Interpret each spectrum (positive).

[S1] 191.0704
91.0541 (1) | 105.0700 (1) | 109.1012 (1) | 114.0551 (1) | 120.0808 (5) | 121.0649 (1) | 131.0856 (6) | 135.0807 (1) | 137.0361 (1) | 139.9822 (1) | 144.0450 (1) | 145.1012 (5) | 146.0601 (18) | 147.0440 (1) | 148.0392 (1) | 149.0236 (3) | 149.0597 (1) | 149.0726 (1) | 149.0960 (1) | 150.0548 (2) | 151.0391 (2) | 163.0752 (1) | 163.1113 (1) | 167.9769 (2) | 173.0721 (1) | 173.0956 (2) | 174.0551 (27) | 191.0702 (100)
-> Losses from the precursor: C3H6 to 149.0236. Fragments with one fitting formula: 131.0856 C10H11+. tR 2.6 min.

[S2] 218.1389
69.0701 (3) | 84.0444 (5) C4H6NO+ | 86.0965 (100) C5H12N+ | 87.0441 (14) C4H7O2+ | 87.0997 (3) | 91.0544 (2) | 130.0653 (3) | 130.0865 (5) C6H12NO2+ (C4H8O2 lost) | 132.0812 (4) C9H10N+ (CH10O4 lost) | 132.1021 (46) C6H14NO2+ (C4H6O2 lost) | 151.0726 (3) | 154.1228 (5) C9H16NO+ (CH2O2 + H2O lost) | 158.0710 (4) | 159.0918 (44) | 160.0758 (69) | 172.1333 (70) C9H18NO2+ (CH2O2 lost) | 173.0957 (3) | 173.1369 (4) | 176.9721 (4) | 177.0547 (3) | 177.1026 (28) | 178.0844 (3) | 200.1286 (5) C10H18NO3+ (H2O lost) | 201.1029 (20) | 218.1388 (7) precursor
-> Composition C10H20NO4+; not identified further. Likely class: Carboxylic acids and derivatives. A better scan would help confirm this. Estimated probability 0.98. tR 2.5 min.

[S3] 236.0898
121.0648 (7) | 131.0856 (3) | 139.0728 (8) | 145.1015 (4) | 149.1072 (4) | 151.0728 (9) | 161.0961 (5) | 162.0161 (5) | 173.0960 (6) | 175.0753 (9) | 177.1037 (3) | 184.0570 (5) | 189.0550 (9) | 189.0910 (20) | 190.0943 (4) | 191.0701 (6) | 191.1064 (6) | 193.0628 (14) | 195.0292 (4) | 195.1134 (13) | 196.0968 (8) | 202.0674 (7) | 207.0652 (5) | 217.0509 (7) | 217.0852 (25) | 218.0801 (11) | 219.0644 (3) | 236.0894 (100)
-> Composition C10H15NNaO4+; not identified further. This ion alone may not settle the call. tR 2.6 min.

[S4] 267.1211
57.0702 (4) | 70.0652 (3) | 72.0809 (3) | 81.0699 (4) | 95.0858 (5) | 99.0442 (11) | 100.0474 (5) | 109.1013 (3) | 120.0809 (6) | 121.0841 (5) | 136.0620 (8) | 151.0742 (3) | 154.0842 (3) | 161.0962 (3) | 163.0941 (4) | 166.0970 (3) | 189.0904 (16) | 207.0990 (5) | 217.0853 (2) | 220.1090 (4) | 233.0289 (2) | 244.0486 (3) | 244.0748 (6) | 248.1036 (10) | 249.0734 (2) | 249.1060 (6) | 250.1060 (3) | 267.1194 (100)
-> Losses from the precursor: C2H4O2 to 207.0990. Fragments with one fitting formula: 166.0970 C8H12N3O+, 136.0620 C5H6N5+, 120.0809 C8H10N+, 109.1013 C8H13+, 99.0442 C5H7O2+, 95.0858 C7H11+, 81.0699 C6H9+, 72.0809 C4H10N+, 70.0652 C4H8N+, 57.0702 C4H9+. Often a marker: 136.0620 (protonated adenine), 120.0809 (phenylalanine immonium), 70.0652 (proline immonium); isomers are possible. tR 2.5 min.

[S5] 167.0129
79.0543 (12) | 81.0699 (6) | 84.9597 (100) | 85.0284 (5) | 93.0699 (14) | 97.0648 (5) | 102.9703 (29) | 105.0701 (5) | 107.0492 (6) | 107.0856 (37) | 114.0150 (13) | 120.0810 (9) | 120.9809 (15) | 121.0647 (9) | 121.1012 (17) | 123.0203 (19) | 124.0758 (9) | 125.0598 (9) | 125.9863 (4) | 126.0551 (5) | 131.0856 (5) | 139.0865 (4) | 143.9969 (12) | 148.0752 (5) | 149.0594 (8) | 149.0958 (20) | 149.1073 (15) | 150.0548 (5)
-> Likely inorganic or metal-containing ion. A better scan would help confirm this. Estimated probability 0.78. tR 2.6 min.

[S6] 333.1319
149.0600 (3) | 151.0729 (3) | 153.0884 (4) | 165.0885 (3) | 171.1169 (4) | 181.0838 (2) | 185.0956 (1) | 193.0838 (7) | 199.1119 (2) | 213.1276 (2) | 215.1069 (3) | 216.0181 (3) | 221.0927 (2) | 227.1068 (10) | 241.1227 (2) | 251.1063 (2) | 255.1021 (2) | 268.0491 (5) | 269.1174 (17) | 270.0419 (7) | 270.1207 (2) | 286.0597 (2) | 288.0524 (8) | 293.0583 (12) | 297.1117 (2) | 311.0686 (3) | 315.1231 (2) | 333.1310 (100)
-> Losses from the precursor: 2 H2O to 297.1117. Fragments with one fitting formula: 171.1169 C13H15+. tR 2.5 min.

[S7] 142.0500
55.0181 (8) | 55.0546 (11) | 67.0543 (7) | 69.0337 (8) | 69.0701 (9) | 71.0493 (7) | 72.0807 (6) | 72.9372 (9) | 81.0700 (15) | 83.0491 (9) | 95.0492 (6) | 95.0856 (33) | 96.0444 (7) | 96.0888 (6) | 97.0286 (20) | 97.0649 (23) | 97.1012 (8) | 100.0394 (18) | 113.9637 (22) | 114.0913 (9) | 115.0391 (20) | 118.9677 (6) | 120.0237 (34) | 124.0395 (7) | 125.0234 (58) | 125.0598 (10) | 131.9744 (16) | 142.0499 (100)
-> Composition C6H8NO3+; not identified further. A better scan would help confirm this. tR 2.5 min.

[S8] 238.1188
125.0234 (4) | 125.0598 (3) | 137.0598 (2) | 139.0391 (3) | 139.0755 (2) | 142.0499 (4) | 153.0910 (9) C9H13O2+ (C2H3N3O lost) | 174.0186 (2) | 180.1019 (3) | 181.0860 (6) C10H13O3+ (CH3N3 lost) | 196.0965 (4) | 197.0810 (8) | 198.1126 (100) C10H16NO3+ (CN2 lost) | 220.1082 (68) C11H14N3O2+ (H2O lost) | 221.1118 (4) | 238.1193 (42) precursor
-> Tentative composition C11H16N3O3+. A better scan would help confirm this. Estimated probability 0.76. tR 2.5 min.

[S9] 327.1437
70.0652 (4) | 84.0445 (12) | 95.0492 (11) C6H7O+ | 101.0711 (10) | 123.0441 (20) C7H7O2+ | 123.0806 (6) C8H11O+ | 130.0501 (4) | 139.0754 (4) C8H11O2+ | 141.0548 (6) C7H9O3+ | 151.0753 (4) C9H11O2+ | 161.0601 (5) C10H9O2+ | 169.0860 (11) C9H13O3+ | 169.1336 (4) | 179.0703 (6) C10H11O3+ | 181.0860 (7) C10H13O3+ | 189.0911 (8) C12H13O2+ | 196.0606 (4) | 197.0810 (6) C10H13O4+ | 197.1289 (14) | 198.1129 (11) | 217.0861 (21) C13H13O3+ | 219.0652 (5) | 235.0966 (100) C13H15O4+ (C3H8O3 lost) | 236.1002 (9) | 263.1256 (3) | 273.1123 (10) C16H17O4+ (3 H2O lost) | 291.1225 (16) C16H19O5+ (2 H2O lost) | 309.1345 (12) C16H21O6+ (H2O lost)
-> Tentative composition C16H23O7+. This ion alone may not settle the call. Estimated probability 0.52. tR 2.5 min.

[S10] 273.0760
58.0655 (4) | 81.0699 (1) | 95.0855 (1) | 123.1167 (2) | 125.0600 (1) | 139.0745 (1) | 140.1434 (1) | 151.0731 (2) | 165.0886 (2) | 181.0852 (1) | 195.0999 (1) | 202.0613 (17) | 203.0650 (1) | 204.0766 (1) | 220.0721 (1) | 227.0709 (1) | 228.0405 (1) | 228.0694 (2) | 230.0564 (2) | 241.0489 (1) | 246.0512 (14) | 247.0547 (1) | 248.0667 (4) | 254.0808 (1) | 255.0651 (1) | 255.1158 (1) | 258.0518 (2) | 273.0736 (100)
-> Fragments with one fitting formula: 125.0600 C7H9O2+, 58.0655 C3H8N+. tR 2.6 min.

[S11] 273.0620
57.0702 (4) | 58.0655 (24) | 81.0699 (5) | 95.0855 (4) | 100.0758 (4) | 123.1170 (9) | 139.0736 (4) | 151.0729 (8) | 165.0886 (10) | 173.0960 (4) | 181.0851 (4) | 195.0991 (6) | 202.0613 (100) C10H8N3O2+ (C2HNO2 lost) | 203.0650 (5) | 204.0767 (7) | 220.0719 (5) | 226.1075 (5) | 228.0414 (7) C11H6N3O3+ (CH3NO lost) | 228.0686 (9) | 230.0559 (13) C11H8N3O3+ (HNCO lost) | 237.1118 (4) | 241.0499 (5) | 246.0511 (91) C11H8N3O4+ (HCN lost) | 247.0537 (6) | 248.0669 (21) | 255.0658 (5) | 255.1134 (5) | 258.0524 (9)
-> Likely formula C12H8N4O4 ([M+H]+, ion C12H9N4O4+). Estimated probability 0.78. tR 2.5 min.

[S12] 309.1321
95.0492 (4) C6H7O+ | 115.0391 (3) C5H7O3+ | 123.0441 (14) C7H7O2+ | 123.0804 (3) C8H11O+ | 161.0598 (10) C10H9O2+ | 169.0860 (6) C9H13O3+ | 173.0011 (3) | 177.0910 (5) C11H13O2+ | 179.0705 (13) C10H11O3+ | 181.0860 (4) C10H13O3+ | 189.0912 (3) C12H13O2+ | 195.1022 (4) C11H15O3+ | 212.9720 (3) | 217.0859 (16) C13H13O3+ (CH9NaO3 lost) | 226.9510 (4) | 235.0966 (48) C13H15O4+ (CH7NaO2 lost) | 236.1010 (3) | 240.9670 (9) | 245.0461 (3) | 245.1171 (5) | 263.1277 (13) | 267.1687 (3) | 273.0394 (6) | 273.1133 (6) | 286.0869 (4) | 287.0094 (3) | 291.1225 (10) | 309.1319 (100) precursor
-> Tentative composition C14H22NaO6+. This ion alone may not settle the call. Estimated probability 0.63. tR 2.5 min.

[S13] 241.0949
58.0654 (4) C3H8N+ | 69.0700 (6) C5H9+ | 97.0649 (4) C6H9O+ | 107.0856 (4) C8H11+ | 114.0915 (13) C6H12NO+ | 115.0755 (10) C6H11O2+ | 135.0809 (7) C9H11O+ | 139.0739 (4) | 151.0729 (4) | 153.0548 (5) C9H8NNa+• | 153.0908 (4) C9H13O2+ (C3HN2Na lost) | 154.0323 (4) | 154.0948 (4) | 163.0755 (7) C10H11O2+ (C2H3N2Na lost) | 177.0912 (5) C11H13O2+ (CHN2Na lost) | 180.1016 (4) | 181.0860 (18) C11H12NNa+• | 182.0271 (11) | 182.0448 (4) | 182.0903 (5) | 198.1127 (13) | 199.1160 (50) | 200.0403 (3) | 200.0684 (25) C10H11NNaO2+ (C2H3N lost) | 200.1172 (9) | 205.0859 (4) | 223.0960 (4) | 241.0947 (100) precursor
-> Likely formula C12H14N2O2 ([M+Na]+, ion C12H14N2NaO2+). Likely class: Indoles and derivatives. This ion alone may not settle the call. Estimated probability 0.79. tR 2.6 min.

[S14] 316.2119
57.0702 (3) | 62.0603 (6) C2H8NO+ | 81.0700 (7) C6H9+ | 84.0809 (4) C5H10N+ | 86.0965 (4) | 95.0855 (2) | 102.0915 (100) C5H12NO+ | 103.0945 (3) | 115.0390 (5) C5H7O3+ | 116.1071 (9) C6H14NO+ | 123.1169 (27) C9H15+ | 128.1070 (4) C7H14NO+ | 130.0652 (2) | 143.0942 (2) | 149.0600 (4) C9H9O2+ | 150.0632 (5) | 159.0659 (3) | 176.0918 (4) | 184.1695 (2) | 196.0973 (3) | 216.1232 (13) C10H18NO4+ | 253.1232 (3) | 270.0654 (2) | 275.0890 (3) | 289.0856 (2) | 299.0735 (3) | 299.1276 (2) | 316.2116 (89) precursor
-> [M+H]+ of C16H29NO5; a weak lead is COC(=O)CCC(=O)OCCN1C(C)(C)CC(O)CC1(C)C or something close to it. Estimated probability 0.52. tR 2.4 min.
Ranked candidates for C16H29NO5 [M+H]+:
COC(=O)CCC(=O)OCCN1C(C)(C)CC(O)CC1(C)C 0.20
C=C(CC(=O)OC)OOCCN1C(C)(C)CC(O)CC1(C)C 0.06
COC(=O)CCC(=O)OCCN1C(C)(C)CCC(O)C1(C)C 0.05
COC(=O)CCC(=O)OC1CC(C)(C)N(CCO)C(C)(C)C1 (in silico) 0.03
not listed 0.66

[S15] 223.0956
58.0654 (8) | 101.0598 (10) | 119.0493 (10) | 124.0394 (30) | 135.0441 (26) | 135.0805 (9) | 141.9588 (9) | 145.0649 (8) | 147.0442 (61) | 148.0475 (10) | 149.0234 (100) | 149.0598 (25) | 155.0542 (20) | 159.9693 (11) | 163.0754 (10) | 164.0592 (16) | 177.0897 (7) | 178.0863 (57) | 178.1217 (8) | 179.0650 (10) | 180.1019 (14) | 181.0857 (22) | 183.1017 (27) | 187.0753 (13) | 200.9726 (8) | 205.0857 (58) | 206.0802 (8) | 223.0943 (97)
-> Tentative formulas, best first: C7H16ClN4O2+ (73% of fragment height). Losses from the precursor: H2O to 205.0857, 2 H2O to 187.0753, C2H2O to 181.0857, C2H4O2 to 163.0754. Fragments with one fitting formula: 135.0805 C9H11O+, 101.0598 C5H9O2+, 58.0654 C3H8N+. tR 2.5 min.

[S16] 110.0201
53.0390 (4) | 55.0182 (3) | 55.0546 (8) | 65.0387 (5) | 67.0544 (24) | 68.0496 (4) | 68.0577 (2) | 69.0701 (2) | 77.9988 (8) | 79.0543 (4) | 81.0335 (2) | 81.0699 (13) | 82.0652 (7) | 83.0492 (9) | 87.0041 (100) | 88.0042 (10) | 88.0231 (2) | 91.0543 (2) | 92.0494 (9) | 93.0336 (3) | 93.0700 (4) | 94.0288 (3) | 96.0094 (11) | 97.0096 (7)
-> Unknown. tR 2.5 min.

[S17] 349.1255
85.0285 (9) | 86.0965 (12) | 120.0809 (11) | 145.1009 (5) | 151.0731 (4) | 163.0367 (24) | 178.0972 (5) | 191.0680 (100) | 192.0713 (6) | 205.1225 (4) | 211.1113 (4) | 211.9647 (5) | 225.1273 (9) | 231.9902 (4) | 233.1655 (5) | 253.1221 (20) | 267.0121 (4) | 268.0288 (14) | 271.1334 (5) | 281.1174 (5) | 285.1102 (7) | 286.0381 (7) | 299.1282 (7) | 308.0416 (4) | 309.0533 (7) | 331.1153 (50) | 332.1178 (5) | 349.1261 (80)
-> Losses from the precursor: H2O to 331.1153. Fragments with one fitting formula: 120.0809 C8H10N+, 86.0965 C5H12N+, 85.0285 C4H5O2+. tR 2.5 min.

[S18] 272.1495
57.0703 (7) C4H9+ | 58.0655 (100) C3H8N+ | 67.0547 (4) C5H7+ | 69.0701 (7) C5H9+ | 81.0700 (17) C6H9+ | 83.0857 (7) C6H11+ | 84.0808 (8) C5H10N+ | 85.0652 (4) C5H9O+ | 86.0966 (6) C5H12N+ | 95.0857 (14) C7H11+ | 97.1018 (4) C7H13+ | 101.0347 (8) | 109.1014 (8) C8H13+ | 115.0390 (6) C5H7O3+ | 123.1170 (35) C9H15+ | 140.1436 (11) C9H18N+ | 165.0888 (7) | 169.0973 (8) | 181.0859 (6) C10H13O3+ (C3H9NO2 lost) | 202.0612 (21) | 209.0808 (16) C11H13O4+ (C2H9NO lost) | 231.0673 (4) | 246.0515 (22) | 248.0688 (5) | 254.0814 (17) | 255.0878 (13) | 258.0517 (6) | 272.1517 (51) precursor
-> Tentative composition C13H22NO5+. A better scan would help confirm this. Estimated probability 0.78. tR 2.5 min.

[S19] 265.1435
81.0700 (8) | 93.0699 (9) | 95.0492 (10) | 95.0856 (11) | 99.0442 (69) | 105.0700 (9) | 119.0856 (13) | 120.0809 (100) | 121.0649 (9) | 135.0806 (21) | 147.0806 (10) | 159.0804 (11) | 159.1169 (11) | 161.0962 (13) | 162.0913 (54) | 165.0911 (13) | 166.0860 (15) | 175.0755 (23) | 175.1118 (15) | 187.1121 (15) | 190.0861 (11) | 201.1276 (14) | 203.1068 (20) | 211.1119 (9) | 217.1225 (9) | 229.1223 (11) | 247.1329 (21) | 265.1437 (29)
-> Losses from the precursor: H2O to 247.1329, 2 H2O to 229.1223, CH2O2 + H2O to 201.1276, C6H10O4 to 119.0856. Fragments with one fitting formula: 159.1169 C12H15+, 135.0806 C9H11O+, 121.0649 C8H9O+, 120.0809 C8H10N+, 119.0856 C9H11+, 105.0700 C8H9+, 99.0442 C5H7O2+, 95.0856 C7H11+, 95.0492 C6H7O+, 93.0699 C7H9+, 81.0700 C6H9+. Often a marker: 120.0809 (phenylalanine immonium); isomers are possible. tR 2.5 min.

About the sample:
Sample origin: Alternaria
Mass spectrometer: Q Exactive
Time: 3 weeks
Material: fungal culture extract
Method: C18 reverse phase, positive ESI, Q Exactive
Extract: ethyl acetate
Study: Chemical and Genetic Fungal Diversity
Accession: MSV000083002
